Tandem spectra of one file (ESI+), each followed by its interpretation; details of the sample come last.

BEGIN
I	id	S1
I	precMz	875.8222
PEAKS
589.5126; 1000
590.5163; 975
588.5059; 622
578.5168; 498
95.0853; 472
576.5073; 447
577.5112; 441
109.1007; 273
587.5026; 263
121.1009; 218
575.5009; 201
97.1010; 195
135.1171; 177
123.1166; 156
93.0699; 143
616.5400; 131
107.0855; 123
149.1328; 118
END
Best ion formula, uncertain: C56H108NO5+. What was isolated is the M+1 isotope of that ion. RT 1252 s. CE 30.

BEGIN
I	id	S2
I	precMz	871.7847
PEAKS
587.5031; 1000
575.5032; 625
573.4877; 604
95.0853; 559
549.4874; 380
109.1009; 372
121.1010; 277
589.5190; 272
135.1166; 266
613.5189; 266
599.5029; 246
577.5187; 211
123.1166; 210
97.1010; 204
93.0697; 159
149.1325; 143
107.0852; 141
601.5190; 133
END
By mass alone: 149.1325 C11H17+, 135.1166 C10H15+, 123.1166 C9H15+, 121.1010 C9H13+, 109.1009 C8H13+, 107.0852 C8H11+, 97.1010 C7H13+, 95.0853 C7H11+, 93.0697 C7H9+. No confident formula. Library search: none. RT 1246 s. CE 30.

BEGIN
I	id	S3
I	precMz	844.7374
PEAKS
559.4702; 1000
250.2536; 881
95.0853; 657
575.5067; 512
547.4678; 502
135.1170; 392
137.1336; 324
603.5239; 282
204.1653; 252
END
Ion C53H98NO6+, likely [M+NH4]+ of C53H94O6; structure open. RT 1244 s. CE 30.

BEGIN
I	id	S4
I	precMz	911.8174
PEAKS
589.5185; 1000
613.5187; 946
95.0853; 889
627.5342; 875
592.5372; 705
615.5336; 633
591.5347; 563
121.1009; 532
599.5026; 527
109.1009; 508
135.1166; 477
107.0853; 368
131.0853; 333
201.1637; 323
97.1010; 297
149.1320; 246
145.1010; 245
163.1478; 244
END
By mass alone: 163.1478 C12H19+, 149.1320 C11H17+, 145.1010 C11H13+, 135.1166 C10H15+, 131.0853 C10H11+, 121.1009 C9H13+, 109.1009 C8H13+, 107.0853 C8H11+, 97.1010 C7H13+, 95.0853 C7H11+. No confident formula. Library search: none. RT 1255 s. CE 30.

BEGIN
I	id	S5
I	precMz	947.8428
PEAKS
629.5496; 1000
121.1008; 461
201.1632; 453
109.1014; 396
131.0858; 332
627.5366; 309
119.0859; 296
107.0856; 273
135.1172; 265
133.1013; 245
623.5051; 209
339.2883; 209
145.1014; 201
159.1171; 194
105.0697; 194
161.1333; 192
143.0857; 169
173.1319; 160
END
By mass alone: 173.1319 C13H17+, 143.0857 C11H11+, 133.1013 C10H13+, 121.1008 C9H13+, 109.1014 C8H13+, 107.0856 C8H11+, 105.0697 C8H9+. No confident formula. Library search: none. The spectrum may be mixed. RT 1243 s. CE 30.

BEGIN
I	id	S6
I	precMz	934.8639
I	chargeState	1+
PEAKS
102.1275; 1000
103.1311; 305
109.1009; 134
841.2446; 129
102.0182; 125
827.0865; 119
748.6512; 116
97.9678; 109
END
By mass alone: 109.1009 C8H13+, 102.1275 C6H16N+, 102.0182 C3H4NO3+. No confident formula. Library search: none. RT 1251 s. CE 30.

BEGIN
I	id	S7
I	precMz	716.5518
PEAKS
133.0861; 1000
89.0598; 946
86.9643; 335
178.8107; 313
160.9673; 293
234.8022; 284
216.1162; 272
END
Best ion formula, uncertain: C36H78NO12+. Estimated probability 0.69. RT 1249 s. CE 30.
Peak assignments: 133.0861 C6H13O3+ | 89.0598 C4H9O2+

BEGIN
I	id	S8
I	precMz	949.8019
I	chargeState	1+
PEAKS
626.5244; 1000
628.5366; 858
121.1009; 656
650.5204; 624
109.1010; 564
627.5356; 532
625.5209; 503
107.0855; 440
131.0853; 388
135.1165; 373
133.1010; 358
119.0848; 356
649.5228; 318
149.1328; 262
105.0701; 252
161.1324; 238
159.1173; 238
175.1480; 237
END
The ion is C61H106NO6+. What was isolated is the M+1 isotope of that ion. Estimated probability 0.91. RT 1238 s. CE 30.

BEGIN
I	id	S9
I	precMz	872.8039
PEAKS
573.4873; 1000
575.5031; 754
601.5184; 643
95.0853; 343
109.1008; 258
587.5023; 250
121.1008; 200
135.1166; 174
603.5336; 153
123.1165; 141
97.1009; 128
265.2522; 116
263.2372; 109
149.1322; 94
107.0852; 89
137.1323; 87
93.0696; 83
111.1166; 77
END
Best ion formula, uncertain: C56H106NO5+. RT 1243 s. CE 30.
Peak assignments: 603.5336 C39H71O4+ | 601.5184 C39H69O4+ | 587.5023 C38H67O4+ | 575.5031 C37H67O4+ | 573.4873 C37H65O4+ | 265.2522 C18H33O+ | 263.2372 C18H31O+ | 149.1322 C11H17+ | 137.1323 C10H17+ | 135.1166 C10H15+ | 123.1165 C9H15+ | 121.1008 C9H13+ | 111.1166 C8H15+ | 109.1008 C8H13+ | 107.0852 C8H11+ | 97.1009 C7H13+ | 95.0853 C7H11+ | 93.0696 C7H9+

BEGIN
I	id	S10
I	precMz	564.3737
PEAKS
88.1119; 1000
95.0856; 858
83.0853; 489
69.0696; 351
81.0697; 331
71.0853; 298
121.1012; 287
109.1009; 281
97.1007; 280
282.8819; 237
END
Tentative formulas, best first: C28H54NO10+ (92% of fragment height). Under C28H54NO10+: fragments: 121.1012 C9H13+, 109.1009 C8H13+, 97.1007 C7H13+, 95.0856 C7H11+, 83.0853 C6H11+, 81.0697 C6H9+, 71.0853 C5H11+, 69.0696 C5H9+. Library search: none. RT 1246 s. CE 30.

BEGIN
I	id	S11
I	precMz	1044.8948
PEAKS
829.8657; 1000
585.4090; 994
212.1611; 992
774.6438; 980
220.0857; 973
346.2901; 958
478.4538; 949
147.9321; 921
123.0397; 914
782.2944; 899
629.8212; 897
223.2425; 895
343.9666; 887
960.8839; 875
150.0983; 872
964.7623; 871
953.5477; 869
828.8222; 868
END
Best ion formula, uncertain: C68H118NO6+. Some main peaks are unassigned, so the spectrum may be mixed. RT 1246 s. CE 30.

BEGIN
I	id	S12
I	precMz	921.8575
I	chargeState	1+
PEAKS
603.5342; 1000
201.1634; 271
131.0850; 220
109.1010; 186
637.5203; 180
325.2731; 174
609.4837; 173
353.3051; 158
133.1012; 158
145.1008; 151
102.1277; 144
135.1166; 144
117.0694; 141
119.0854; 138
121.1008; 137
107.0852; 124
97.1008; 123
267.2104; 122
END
Best ion formula, uncertain: C57H113N2O6+. This ion alone may not settle the call. Estimated probability 0.73. RT 1247 s. CE 30.
Peak assignments: 353.3051 C22H41O3+ | 325.2731 C20H37O3+ | 267.2104 C20H27+ | 201.1634 C15H21+ | 145.1008 C11H13+ | 135.1166 C10H15+ | 133.1012 C10H13+ | 131.0850 C10H11+ | 121.1008 C9H13+ | 119.0854 C9H11+ | 117.0694 C9H9+ | 109.1010 C8H13+ | 107.0852 C8H11+ | 102.1277 C6H16N+ | 97.1008 C7H13+

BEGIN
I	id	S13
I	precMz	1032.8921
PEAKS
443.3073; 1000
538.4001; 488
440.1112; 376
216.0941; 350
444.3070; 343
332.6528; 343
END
Best ion formula, uncertain: C67H118NO6+. A better scan would help confirm this. RT 1243 s. CE 30.

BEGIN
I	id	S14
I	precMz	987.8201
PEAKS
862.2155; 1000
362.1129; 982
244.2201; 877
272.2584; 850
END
Best ion formula, uncertain: C64H108NO6+. What was isolated is the M+1 isotope of that ion. RT 1253 s. CE 30.

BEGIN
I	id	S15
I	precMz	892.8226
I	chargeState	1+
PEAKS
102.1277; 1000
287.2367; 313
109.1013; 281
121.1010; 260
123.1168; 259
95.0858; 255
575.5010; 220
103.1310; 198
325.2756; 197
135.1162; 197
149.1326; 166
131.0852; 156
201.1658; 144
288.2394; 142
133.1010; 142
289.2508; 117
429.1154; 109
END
Best ion formula, uncertain: C56H108NO6+. What was isolated is the M+2 isotope of that ion. Estimated probability 0.65. RT 1243 s. CE 30.

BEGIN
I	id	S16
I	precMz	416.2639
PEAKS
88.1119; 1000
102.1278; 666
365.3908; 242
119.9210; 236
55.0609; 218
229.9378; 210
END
By mass alone: 102.1278 C6H16N+, 88.1119 C5H14N+. Tentative formulas, best first: C21H38NO7+ (49% of fragment height). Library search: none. RT 1249 s. CE 30.

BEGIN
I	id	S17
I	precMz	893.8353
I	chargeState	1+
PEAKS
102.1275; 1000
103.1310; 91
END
Best ion formula, uncertain: C56H110NO6+. What was isolated is the M+1 isotope of that ion. Estimated probability 0.86. RT 1247 s. CE 30.

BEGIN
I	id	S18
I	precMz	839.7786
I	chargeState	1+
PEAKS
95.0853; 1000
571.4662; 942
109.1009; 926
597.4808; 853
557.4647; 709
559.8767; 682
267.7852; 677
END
Best ion formula, uncertain: C51H103N2O6+. This ion alone may not settle the call. Estimated probability 0.85. RT 1249 s. CE 30.
Peak assignments: 571.4662 C32H63N2O6+ | 109.1009 C8H13+ | 95.0853 C7H11+

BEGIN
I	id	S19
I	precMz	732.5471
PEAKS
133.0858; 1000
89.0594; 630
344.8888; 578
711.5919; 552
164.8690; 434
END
Ion C36H78NO13+, likely [M+NH4]+ of C36H74O13; structure open. Estimated probability 0.72. RT 1252 s. CE 30.
Candidates for C36H74O13 [M+NH4]+, with the chance of each: CCCCCCCCCCCCOCCOCCOCCOCCOCCOCCOCCOCCOCCOCCOCCOCCO 0.26 | CCCCCCCCOCCOCCOCCOCCOCCOCCOCCOCCOCCOCCOCCOCCOCCCC 0.03 | not listed 0.71
Peak assignments: 133.0858 C6H13O3+ | 89.0594 C4H9O2+

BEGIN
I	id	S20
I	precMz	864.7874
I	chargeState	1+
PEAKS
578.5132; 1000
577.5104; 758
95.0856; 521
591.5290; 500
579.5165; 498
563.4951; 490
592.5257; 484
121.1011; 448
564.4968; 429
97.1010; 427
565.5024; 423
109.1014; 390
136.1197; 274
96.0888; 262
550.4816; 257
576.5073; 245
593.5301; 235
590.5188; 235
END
By mass alone: 121.1011 C9H13+, 109.1014 C8H13+, 97.1010 C7H13+, 95.0856 C7H11+. No confident formula. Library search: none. RT 1253 s. CE 30.

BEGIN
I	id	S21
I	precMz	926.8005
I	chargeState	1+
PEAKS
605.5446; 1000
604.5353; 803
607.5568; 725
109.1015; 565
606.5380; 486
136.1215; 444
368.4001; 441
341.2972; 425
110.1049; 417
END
Best ion formula, uncertain: C59H106NO6+. What was isolated is the M+2 isotope of that ion. RT 1242 s. CE 30.

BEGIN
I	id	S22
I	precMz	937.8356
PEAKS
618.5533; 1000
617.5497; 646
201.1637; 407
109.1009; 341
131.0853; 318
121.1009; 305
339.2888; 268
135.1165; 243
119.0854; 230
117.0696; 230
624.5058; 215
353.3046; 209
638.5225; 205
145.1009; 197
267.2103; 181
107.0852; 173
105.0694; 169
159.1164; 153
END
By mass alone: 159.1164 C12H15+, 145.1009 C11H13+, 135.1165 C10H15+, 131.0853 C10H11+, 121.1009 C9H13+, 119.0854 C9H11+, 117.0696 C9H9+, 109.1009 C8H13+, 107.0852 C8H11+, 105.0694 C8H9+. No confident formula. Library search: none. RT 1254 s. CE 30.

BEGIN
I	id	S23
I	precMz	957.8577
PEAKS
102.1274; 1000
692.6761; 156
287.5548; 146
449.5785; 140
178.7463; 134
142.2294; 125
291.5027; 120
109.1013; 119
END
Best ion formula, uncertain: C60H113N2O6+. This ion alone may not settle the call. Estimated probability 0.81. RT 1240 s. CE 30.
Peak assignments: 109.1013 C8H13+ | 102.1274 C6H16N+

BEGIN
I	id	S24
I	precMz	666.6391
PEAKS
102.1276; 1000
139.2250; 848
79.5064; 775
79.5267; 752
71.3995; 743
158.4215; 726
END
The ion is C42H84NO4+. A better scan would help confirm this. Some main peaks are unassigned, so the spectrum may be mixed. RT 1241 s. CE 30.

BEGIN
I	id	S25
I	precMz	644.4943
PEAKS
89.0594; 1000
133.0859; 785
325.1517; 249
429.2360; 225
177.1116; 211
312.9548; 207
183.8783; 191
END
Tentatively CCCCCCCCCCCCOCCOCCOCCOCCOCCOCCOCCOCCOCCOCCO or a related isomer (C32H66O11, [M+NH4]+). Class: Organooxygen compounds. Estimated probability 0.56. RT 1247 s. CE 30.
Candidates for C32H66O11 [M+NH4]+, with the chance of each: CCCCCCCCCCCCOCCOCCOCCOCCOCCOCCOCCOCCOCCOCCO 0.56 | CCCCCCCCCCCCC(O)COCCOCCOCCOCCOCCOCCOCCOCCOCCO 0.04 | not listed 0.40
Peak assignments: 177.1116 C8H17O4+ | 133.0859 C6H13O3+ | 89.0594 C4H9O2+

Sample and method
Organism: Caenorhabditis elegans
Acquired on: Thermo Orbitrap ID-X Tribrid
Study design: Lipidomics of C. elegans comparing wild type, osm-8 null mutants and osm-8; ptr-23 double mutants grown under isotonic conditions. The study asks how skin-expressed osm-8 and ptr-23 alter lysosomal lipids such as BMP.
Genotype: wild type
Medium: NGM plates with OP50, 51 mM NaCl
Method: positive mode lipidomics, C18
Time: day 1 adult
Material: whole worms (day 1 adults)
Title: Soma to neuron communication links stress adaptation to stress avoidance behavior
